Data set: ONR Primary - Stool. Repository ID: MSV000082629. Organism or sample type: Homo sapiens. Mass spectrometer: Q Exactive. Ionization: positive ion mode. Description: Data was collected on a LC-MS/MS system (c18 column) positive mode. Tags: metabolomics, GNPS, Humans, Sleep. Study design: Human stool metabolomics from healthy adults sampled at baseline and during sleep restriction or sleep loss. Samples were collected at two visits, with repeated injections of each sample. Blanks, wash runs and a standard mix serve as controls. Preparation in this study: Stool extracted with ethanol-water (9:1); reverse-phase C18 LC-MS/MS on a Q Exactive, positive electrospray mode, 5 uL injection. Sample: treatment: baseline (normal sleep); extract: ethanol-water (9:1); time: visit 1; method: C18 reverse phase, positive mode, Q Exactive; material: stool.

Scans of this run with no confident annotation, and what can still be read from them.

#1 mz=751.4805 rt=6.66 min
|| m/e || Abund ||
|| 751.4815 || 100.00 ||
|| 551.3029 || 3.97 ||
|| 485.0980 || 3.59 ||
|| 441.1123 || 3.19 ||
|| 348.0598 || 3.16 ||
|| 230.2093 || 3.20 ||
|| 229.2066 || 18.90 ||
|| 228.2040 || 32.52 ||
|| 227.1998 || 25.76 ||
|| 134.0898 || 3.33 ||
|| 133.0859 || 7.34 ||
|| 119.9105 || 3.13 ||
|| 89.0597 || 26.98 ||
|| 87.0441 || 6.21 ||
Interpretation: Composition C36H72NaO14+; not identified further. Class: Fatty Acyls. This ion alone may not settle the call.
Assigned peaks: 87.0441: C4H7O2+; 89.0597: C4H9O2+; 227.1998: C14H27O2+; 551.3029: C24H48NaO12+; 751.4815: precursor

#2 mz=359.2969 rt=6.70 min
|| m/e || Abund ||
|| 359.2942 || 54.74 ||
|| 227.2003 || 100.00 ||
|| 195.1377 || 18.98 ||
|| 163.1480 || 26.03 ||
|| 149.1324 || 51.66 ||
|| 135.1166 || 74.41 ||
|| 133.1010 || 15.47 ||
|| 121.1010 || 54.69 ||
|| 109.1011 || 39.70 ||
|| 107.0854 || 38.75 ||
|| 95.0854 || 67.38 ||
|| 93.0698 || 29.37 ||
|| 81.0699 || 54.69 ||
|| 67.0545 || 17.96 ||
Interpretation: By mass alone: 149.1324 C11H17+, 135.1166 C10H15+, 121.1010 C9H13+, 109.1011 C8H13+, 107.0854 C8H11+, 95.0854 C7H11+, 93.0698 C7H9+, 81.0699 C6H9+, 67.0545 C5H7+. Candidate ion formulas, none certain: C21H43O2S+ 0.35.

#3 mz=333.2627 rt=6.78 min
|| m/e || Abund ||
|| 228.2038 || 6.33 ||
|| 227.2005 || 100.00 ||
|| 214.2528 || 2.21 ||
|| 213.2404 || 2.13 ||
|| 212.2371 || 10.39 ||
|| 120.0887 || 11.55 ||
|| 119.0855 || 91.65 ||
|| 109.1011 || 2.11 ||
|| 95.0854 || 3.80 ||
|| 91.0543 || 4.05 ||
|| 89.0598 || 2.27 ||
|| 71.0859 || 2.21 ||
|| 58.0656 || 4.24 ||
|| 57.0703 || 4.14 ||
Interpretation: Tentatively 2-[2-(2-hydroxyethoxy)ethoxy]ethyl dodecanoate, CCCCCCCCCCCC(=O)OCCOCCOCCO or a related isomer (C18H36O5, [M+H]+). Class: Fatty Acyls.
Possible structures for C18H36O5 [M+H]+ (probability): 2-[2-(2-hydroxyethoxy)ethoxy]ethyl dodecanoate, CCCCCCCCCCCC(=O)OCCOCCOCCO, p=0.66; something else, p=0.34
Assigned peaks: 57.0703: C4H9+; 91.0543: C7H7+; 119.0855: C9H11+; 227.2005: C14H27O2+ (loss of C4H10O3)

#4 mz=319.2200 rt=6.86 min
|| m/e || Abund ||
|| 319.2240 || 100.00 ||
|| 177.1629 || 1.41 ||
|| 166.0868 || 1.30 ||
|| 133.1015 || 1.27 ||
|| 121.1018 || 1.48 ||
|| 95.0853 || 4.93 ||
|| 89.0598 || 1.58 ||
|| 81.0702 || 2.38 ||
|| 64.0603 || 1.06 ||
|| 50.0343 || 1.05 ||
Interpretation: By mass alone: 95.0853 C7H11+, 89.0598 C4H9O2+, 81.0702 C6H9+. Possible markers: 89.0598 (polyethylene glycol unit).

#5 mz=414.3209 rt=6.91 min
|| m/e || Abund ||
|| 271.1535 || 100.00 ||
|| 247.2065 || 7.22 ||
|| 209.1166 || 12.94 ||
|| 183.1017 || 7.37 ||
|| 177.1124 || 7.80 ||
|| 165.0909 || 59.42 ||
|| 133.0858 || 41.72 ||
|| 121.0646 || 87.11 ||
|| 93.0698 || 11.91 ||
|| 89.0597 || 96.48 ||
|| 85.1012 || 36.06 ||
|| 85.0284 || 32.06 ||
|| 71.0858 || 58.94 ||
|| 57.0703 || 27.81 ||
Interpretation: Tentatively nonoxynol 4, CCCCCCCCCc1ccc(OCCOCCOCCOCCO)cc1 or a related isomer (C23H40O5, [M+NH4]+).
Possible structures for C23H40O5 [M+NH4]+ (probability): CCCCCCC(C)(C)c1ccc(OCCOCCOCCOCCO)cc1, p=0.30; nonoxynol 4, CCCCCCCCCc1ccc(OCCOCCOCCOCCO)cc1, p=0.19; something else, p=0.51
Assigned peaks: 57.0703: C4H9+; 71.0858: C5H11+; 85.0284: C4H5O2+; 85.1012: C6H13+; 93.0698: C7H9+; 121.0646: C8H9O+; 165.0909: C10H13O2+; 183.1017: C10H15O3+; 209.1166: C12H17O3+; 271.1535: C14H23O5+ (loss of C9H21N)

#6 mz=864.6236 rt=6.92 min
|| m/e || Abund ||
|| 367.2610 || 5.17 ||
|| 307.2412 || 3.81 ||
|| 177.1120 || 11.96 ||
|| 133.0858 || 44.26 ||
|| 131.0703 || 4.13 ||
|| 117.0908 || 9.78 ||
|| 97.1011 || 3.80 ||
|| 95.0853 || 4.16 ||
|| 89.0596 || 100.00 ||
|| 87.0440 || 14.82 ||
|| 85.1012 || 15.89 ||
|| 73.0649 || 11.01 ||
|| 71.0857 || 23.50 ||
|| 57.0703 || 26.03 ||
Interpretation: C42H90NO16+; most likely C42H86O16 as [M+NH4]+. No structure assigned.
Possible structures for C42H86O16 [M+NH4]+ (probability): CCCCCCCCCCCCOCCOCCOCCOCCOCCOCCOCCOCCOCCOCCOCCOCCOCCOCCOCCO, p=0.30; something else, p=0.70
Assigned peaks: 57.0703: C4H9+; 71.0857: C5H11+; 73.0649: C4H9O+; 85.1012: C6H13+; 87.0440: C4H7O2+; 89.0596: C4H9O2+; 95.0853: C7H11+; 117.0908: C6H13O2+; 131.0703: C6H11O3+; 177.1120: C8H17O4+

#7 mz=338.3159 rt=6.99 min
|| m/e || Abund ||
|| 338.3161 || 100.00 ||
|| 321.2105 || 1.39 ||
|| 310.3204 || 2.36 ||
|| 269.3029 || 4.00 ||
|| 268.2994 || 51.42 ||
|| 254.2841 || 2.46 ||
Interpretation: Candidate ion formulas, none certain: C20H40N3O+ 0.84. Top candidate: [M+H]+ of C20H39N3O. Under C20H40N3O+: main product ions: 310.3204 C19H40N3+, 268.2994 C18H38N+, 254.2841 C17H36N+.

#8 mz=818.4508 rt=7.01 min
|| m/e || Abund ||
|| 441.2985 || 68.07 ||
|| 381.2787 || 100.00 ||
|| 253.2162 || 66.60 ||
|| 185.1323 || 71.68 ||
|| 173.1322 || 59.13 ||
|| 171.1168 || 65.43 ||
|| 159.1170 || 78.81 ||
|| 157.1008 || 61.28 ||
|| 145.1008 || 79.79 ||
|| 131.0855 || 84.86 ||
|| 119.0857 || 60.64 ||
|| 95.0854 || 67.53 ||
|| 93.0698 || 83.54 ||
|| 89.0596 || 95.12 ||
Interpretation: By mass alone: 173.1322 C13H17+, 171.1168 C13H15+, 159.1170 C12H15+, 157.1008 C12H13+, 145.1008 C11H13+, 131.0855 C10H11+, 119.0857 C9H11+, 95.0854 C7H11+, 93.0698 C7H9+, 89.0596 C4H9O2+. Possible markers: 89.0596 (polyethylene glycol unit).
